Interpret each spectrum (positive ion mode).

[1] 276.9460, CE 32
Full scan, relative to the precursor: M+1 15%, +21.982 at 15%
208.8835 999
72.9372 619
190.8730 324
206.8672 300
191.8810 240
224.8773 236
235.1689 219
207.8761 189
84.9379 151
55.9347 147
Likely inorganic or metal-containing ion. It comes off at 1118 s.

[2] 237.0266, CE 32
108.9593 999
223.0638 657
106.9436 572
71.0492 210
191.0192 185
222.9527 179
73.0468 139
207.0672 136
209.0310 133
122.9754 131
Fragments with one fitting formula: 71.0492 C4H7O+. The spectrum may be mixed. It comes off at 1117 s.

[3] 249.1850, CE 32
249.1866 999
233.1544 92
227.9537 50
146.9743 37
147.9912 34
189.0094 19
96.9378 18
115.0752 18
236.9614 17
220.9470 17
Fragments with one fitting formula: 115.0752 C6H11O2+. The spectrum may be mixed. It comes off at 1118 s.

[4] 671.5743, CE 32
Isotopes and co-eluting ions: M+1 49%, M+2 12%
671.5740 999 = C45H76NaO2+ precursor
303.2293 422 = C18H32NaO2+
369.3523 40 = C27H45+
147.1171 39 = C11H15+
161.1320 34 = C12H17+
95.0857 26 = C7H11+
109.1017 25 = C8H13+
135.1169 23 = C10H15+
81.0700 20 = C6H9+
149.1325 20 = C11H17+
A weak lead: CE 18:2, C45H76O2, [M+Na]+. It comes off at 1117 s.

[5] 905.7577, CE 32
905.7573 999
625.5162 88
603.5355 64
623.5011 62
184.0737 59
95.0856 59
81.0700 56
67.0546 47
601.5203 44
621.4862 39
Fragments with one fitting formula: 95.0856 C7H11+, 81.0700 C6H9+, 67.0546 C5H7+. It comes off at 1116 s.

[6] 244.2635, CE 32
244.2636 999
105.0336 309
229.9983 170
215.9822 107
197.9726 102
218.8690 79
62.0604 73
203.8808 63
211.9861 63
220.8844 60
Ion C15H34NO+, likely [M+H]+ of C15H33NO; structure open. The spectrum may be mixed. It comes off at 1117 s.

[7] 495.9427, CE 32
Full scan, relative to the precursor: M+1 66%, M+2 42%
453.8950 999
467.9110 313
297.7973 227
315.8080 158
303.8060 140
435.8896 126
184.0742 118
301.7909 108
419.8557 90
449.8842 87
Likely inorganic or metal-containing ion. It comes off at 1118 s.

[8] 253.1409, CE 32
253.1424 999 = C12H22NaO4+ precursor
197.1171 506 = C11H17O3+ (CH5NaO lost)
87.0806 502 = C5H11O+
210.8840 257
74.9377 238
98.9844 217
141.0549 194 = C7H9O3+
228.8959 113
175.0059 101
211.8849 82
Best ion formula, uncertain: C12H22NaO4+. This spectrum alone may not be enough to confirm it. The spectrum may be mixed. It comes off at 1118 s.

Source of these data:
Instrument: Thermo Q Exactive HF-X Orbitrap
Sample: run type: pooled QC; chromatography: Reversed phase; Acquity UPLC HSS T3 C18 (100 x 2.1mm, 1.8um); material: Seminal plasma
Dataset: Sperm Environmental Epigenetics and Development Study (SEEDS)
